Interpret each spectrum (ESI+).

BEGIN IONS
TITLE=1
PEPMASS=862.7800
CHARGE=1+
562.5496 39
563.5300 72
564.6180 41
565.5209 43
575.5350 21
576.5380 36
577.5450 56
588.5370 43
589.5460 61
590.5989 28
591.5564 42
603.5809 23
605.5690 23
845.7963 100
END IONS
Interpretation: Ion formula probably C54H104NO6+. A better scan would help confirm this. Elutes at 4031 s.

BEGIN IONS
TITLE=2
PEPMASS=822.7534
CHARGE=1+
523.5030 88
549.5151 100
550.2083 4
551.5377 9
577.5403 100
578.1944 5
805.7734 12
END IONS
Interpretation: Ion formula probably C51H100NO6+. Elutes at 4040 s.

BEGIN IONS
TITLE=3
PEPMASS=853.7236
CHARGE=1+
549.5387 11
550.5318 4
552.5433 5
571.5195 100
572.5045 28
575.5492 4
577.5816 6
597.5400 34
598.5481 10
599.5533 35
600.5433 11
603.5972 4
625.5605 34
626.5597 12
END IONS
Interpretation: Composition C53H98NaO6+; not identified further. A better scan would help confirm this. Elutes at 4046 s.

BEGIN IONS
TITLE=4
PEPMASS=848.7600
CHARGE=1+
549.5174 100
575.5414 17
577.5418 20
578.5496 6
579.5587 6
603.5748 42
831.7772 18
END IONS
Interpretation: Composition C53H100NO6+; not identified further. What was isolated is the M+2 isotope of that ion. Elutes at 4027 s.

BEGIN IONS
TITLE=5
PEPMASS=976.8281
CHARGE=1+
603.5756 5
629.6055 21 C39H81O5+
631.6044 100
632.2477 4
649.5642 12 C40H75NO5+•
653.5961 11
655.6479 6
675.5802 18 C42H77NO5+•
677.6104 13 C46H79NO2+•
941.8840 6
959.8915 88
END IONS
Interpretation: Ion formula probably C63H110NO6+. A better scan would help confirm this. Elutes at 4076 s.

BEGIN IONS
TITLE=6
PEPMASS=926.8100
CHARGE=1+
95.0856 43 C7H11+
97.1012 16 C7H13+
109.1011 27 C8H13+
121.1013 34 C9H13+
123.1168 15 C9H15+
135.1166 32 C10H15+
149.1324 18 C11H17+
163.1477 14 C12H19+
247.2416 15 C18H31+
265.2520 27 C18H33O+
289.2528 25 C20H33O+
339.2891 14 C21H39O3+
603.5336 74 C39H71O4+
627.5342 100 C41H71O4+
END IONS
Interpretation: Ion formula probably C59H108NO6+. Elutes at 4071 s.

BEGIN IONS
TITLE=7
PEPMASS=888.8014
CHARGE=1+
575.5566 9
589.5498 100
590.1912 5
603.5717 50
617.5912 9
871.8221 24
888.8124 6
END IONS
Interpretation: Ion formula probably C56H106NO6+. A better scan would help confirm this. Elutes at 4079 s.

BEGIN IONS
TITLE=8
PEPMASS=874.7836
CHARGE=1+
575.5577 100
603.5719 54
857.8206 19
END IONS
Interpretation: Composition C55H104NO6+; not identified further. A better scan would help confirm this. Elutes at 4043 s.

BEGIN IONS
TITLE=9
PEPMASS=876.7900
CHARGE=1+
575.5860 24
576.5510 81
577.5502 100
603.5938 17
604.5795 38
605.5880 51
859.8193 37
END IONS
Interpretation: Ion formula probably C55H104NO6+. What was isolated is the M+2 isotope of that ion. Elutes at 4035 s.

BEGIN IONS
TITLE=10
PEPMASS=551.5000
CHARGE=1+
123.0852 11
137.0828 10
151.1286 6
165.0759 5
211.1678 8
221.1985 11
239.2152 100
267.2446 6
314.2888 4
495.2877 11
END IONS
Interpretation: Composition C35H67O4+; not identified further. A better scan would help confirm this. Elutes at 4073 s.

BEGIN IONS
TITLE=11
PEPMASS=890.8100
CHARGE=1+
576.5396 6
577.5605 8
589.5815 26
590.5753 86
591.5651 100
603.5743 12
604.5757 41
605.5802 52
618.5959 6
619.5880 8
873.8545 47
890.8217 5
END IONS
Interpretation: Ion formula probably C56H106NO6+. What was isolated is the M+2 isotope of that ion. Elutes at 4086 s.

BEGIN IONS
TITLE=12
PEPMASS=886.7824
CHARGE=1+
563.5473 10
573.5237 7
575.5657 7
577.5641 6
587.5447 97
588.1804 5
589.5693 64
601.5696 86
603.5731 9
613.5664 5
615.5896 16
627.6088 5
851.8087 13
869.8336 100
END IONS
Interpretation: Composition C56H104NO6+; not identified further. A better scan would help confirm this. Elutes at 4013 s.

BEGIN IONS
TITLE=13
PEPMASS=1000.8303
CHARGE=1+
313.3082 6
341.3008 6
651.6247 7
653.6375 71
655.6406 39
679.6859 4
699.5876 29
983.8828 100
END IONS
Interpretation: Ion formula probably C65H110NO6+. Elutes at 4038 s.

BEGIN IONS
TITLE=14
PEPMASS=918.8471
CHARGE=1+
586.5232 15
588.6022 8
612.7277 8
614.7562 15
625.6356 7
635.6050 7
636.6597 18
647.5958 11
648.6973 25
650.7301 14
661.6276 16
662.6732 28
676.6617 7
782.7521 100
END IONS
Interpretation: Ion formula probably C58H112NO6+. Elutes at 4061 s.

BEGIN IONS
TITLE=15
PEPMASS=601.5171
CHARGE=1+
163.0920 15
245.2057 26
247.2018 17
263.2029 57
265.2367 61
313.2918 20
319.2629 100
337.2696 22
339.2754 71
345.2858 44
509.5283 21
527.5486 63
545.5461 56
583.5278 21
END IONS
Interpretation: Ion formula probably C39H69O4+. A better scan would help confirm this. Much of the strong signal is not assigned to this ion. Elutes at 4074 s.

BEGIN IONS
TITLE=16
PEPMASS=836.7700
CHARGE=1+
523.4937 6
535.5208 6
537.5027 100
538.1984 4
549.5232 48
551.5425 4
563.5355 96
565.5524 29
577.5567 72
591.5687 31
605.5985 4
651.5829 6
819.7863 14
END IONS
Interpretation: Ion formula probably C52H102NO6+. Elutes at 4081 s.

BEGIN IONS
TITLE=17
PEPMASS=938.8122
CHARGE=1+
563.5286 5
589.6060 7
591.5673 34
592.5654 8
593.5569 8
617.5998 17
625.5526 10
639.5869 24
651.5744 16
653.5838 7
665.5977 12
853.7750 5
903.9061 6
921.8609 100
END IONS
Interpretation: Ion formula probably C60H108NO6+. A better scan would help confirm this. Elutes at 4068 s.

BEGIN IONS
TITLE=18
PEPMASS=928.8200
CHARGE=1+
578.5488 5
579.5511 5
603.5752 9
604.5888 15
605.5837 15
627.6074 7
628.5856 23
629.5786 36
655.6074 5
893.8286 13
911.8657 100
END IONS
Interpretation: Ion formula probably C59H108NO6+. What was isolated is the M+2 isotope of that ion. Elutes at 4082 s.

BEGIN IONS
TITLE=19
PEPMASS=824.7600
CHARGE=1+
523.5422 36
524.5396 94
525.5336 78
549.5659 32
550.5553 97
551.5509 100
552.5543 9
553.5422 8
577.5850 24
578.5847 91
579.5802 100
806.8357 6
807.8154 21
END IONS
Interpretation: Ion formula probably C51H100NO6+. What was isolated is the M+2 isotope of that ion. Elutes at 4051 s.

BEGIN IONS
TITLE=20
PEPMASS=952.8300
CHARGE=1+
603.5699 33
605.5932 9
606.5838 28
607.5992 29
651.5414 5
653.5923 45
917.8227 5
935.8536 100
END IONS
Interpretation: Ion formula probably C61H110NO6+. A better scan would help confirm this. Elutes at 4094 s.

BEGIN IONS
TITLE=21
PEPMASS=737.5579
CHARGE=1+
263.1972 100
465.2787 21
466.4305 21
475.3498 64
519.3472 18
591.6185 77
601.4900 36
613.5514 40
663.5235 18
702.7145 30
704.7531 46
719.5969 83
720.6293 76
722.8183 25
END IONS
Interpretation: Ion formula probably C42H78N2O6P+. A better scan would help confirm this. Elutes at 4018 s.

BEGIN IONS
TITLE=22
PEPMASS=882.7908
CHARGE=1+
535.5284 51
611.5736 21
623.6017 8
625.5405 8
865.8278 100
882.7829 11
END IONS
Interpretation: Ion formula probably C57H104NO5+. A better scan would help confirm this. Much of the strong signal is not assigned to this ion. Elutes at 4084 s.

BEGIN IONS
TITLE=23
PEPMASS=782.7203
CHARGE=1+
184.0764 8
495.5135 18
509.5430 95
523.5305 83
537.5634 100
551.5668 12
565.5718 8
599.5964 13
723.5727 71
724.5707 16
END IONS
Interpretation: Composition C48H96NO6+; not identified further. A better scan would help confirm this. Elutes at 4029 s.

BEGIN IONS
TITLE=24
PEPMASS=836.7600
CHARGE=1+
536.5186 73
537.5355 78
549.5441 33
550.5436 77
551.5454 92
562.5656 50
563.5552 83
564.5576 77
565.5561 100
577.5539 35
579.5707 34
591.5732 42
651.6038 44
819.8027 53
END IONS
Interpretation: Ion formula probably C52H100NO6+. What was isolated is the M+2 isotope of that ion. Elutes at 4011 s.

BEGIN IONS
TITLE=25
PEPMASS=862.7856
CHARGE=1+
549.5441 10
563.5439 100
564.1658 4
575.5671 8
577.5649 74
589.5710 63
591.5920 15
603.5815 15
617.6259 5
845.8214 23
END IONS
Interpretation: Composition C54H104NO6+; not identified further. A better scan would help confirm this. Elutes at 4093 s.

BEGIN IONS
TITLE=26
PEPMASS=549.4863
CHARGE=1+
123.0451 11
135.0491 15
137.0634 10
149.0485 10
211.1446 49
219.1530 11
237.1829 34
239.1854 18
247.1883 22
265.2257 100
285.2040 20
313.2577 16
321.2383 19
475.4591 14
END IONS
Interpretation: Composition C35H65O4+; not identified further. A better scan would help confirm this. Much of the strong signal is not assigned to this ion. Elutes at 4044 s.

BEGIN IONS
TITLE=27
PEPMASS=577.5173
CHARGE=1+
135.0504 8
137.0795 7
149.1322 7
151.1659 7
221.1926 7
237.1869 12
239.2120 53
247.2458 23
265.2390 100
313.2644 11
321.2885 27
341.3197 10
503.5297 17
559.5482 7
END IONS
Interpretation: Composition C37H69O4+; not identified further. A better scan would help confirm this. Much of the strong signal is not assigned to this ion. Elutes at 4024 s.

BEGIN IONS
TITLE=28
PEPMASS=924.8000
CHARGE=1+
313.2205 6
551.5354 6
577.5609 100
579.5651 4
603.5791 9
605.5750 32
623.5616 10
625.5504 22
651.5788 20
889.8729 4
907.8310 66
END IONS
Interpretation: Composition C59H106NO6+; not identified further. Elutes at 4077 s.

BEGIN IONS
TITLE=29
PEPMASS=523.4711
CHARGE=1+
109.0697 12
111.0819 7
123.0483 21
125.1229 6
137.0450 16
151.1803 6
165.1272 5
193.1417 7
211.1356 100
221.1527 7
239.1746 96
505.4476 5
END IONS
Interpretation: Composition C33H63O4+; not identified further. A better scan would help confirm this. Much of the strong signal is not assigned to this ion. Elutes at 4058 s.

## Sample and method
Species: Homo sapiens
MS platform: LTQ Orbitrap Velos
Preparation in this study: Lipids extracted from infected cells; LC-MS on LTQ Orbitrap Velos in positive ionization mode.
Dose: MOI 5
Strain: 2B4
Time: 24 h post-infection
Material: cells
Treatment: icSARS-CoV delta ORF6 mutant infection
Method: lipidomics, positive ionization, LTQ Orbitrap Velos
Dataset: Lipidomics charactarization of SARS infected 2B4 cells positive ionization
Tags: proteomics
Repository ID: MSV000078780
